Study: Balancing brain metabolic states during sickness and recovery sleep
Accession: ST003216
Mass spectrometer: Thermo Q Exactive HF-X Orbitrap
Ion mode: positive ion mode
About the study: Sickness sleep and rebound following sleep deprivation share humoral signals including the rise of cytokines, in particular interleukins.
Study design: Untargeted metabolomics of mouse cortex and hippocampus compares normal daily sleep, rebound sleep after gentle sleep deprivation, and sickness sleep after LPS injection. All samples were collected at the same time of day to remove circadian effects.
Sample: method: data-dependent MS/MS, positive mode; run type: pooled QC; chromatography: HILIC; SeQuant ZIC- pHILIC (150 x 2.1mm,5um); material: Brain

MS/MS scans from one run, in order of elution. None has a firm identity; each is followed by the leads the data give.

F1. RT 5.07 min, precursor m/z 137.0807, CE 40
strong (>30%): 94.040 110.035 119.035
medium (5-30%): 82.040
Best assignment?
Best ion formula, uncertain: C5H13O4+. The spectrum may be mixed.

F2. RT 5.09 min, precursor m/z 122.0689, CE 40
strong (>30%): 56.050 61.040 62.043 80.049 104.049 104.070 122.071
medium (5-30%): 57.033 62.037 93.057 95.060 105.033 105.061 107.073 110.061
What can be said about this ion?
By mass alone: 57.033 C3H5O+, 56.050 C3H6N+. The spectrum may be mixed.

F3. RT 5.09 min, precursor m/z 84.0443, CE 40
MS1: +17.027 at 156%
strong (>30%): 84.044 [precursor]
medium (5-30%): 56.050 [C3H6N+] 81.427
Annotation?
The ion is C4H6NO+. Another ion of the same compound would help confirm this.

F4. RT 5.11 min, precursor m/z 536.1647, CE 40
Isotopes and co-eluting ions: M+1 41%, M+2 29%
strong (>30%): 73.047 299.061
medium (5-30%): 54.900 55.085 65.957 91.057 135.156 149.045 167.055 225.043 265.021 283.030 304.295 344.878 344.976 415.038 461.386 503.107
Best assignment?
Reads as siloxane background ion.

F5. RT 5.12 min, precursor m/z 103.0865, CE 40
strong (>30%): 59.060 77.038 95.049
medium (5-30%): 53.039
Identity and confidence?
The ion is C4H11N2O+. Another ion of the same compound would help confirm this. The spectrum may be mixed.

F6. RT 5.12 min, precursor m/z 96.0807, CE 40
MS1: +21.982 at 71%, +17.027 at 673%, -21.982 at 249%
strong (>30%): 96.081 [precursor]
medium (5-30%): 79.054 [C6H7+] 81.057
weak (<5%): 82.035
Which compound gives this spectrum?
Likely formula C6H9N ([M+H]+, ion C6H10N+).
Structure candidates for C6H9N [M+H]+, most likely first: 2,5-Dimethyl-1H-pyrrole, Cc1ccc(C)[nH]1 (0.24) | not listed (0.76)

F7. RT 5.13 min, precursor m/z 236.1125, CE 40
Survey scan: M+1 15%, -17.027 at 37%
strong (>30%): 159.065 [C7H11O4+]
medium (5-30%): 130.171 142.012 146.988 182.820 234.218
Best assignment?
[M+NH4]+ of C9H14O6; best candidate, uncertain: triacetin, CC(=O)OCC(COC(C)=O)OC(C)=O.
Structure candidates for C9H14O6 [M+NH4]+, most likely first: triacetin, CC(=O)OCC(COC(C)=O)OC(C)=O (0.53) | not listed (0.47)

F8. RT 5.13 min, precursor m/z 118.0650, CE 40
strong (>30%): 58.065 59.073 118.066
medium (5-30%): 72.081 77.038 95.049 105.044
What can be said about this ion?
By mass alone: 77.038 C6H5+. The spectrum may be mixed.

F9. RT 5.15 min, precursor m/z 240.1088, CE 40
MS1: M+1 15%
strong (>30%): 104.070 [C4H10NO2+] 137.046 [C5H5N4O+]
medium (5-30%): 86.060 [C4H8NO+] 166.141 194.136 222.133 227.171 227.198
weak (<5%): 149.116 170.128
What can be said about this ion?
Best ion formula, uncertain: C9H14N5O3+. This spectrum alone may not be enough to confirm it.

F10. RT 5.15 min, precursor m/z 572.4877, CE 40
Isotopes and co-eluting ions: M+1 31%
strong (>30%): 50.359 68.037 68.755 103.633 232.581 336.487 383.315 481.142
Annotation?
Best ion formula, uncertain: C33H66NO6+. Much of the strong signal is not assigned to this ion.

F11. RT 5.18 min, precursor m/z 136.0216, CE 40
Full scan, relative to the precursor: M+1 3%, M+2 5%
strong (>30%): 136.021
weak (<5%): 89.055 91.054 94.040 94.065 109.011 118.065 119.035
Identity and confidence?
Best ion formula, uncertain: C7H6NS+. This scan alone may not settle the call.

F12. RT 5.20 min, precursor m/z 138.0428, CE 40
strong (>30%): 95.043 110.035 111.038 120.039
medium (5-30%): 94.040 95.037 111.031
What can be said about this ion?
By mass alone: 110.035 C4H4N3O+, 94.040 C4H4N3+. The spectrum may be mixed.

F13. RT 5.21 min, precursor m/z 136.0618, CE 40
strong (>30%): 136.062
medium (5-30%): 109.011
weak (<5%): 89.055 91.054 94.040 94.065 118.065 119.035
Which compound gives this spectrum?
The ion is C5H6N5+. The spectrum may be mixed.

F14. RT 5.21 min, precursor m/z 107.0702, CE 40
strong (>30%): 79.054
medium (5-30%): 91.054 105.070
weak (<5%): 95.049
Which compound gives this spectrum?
Best ion formula, uncertain: C4H11O3+. Much of the strong signal is not assigned to this ion. The spectrum may be mixed.

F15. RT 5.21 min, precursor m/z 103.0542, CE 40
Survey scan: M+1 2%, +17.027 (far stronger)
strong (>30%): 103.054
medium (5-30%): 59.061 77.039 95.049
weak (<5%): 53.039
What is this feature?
The ion is C8H7+. This scan alone may not settle the call.
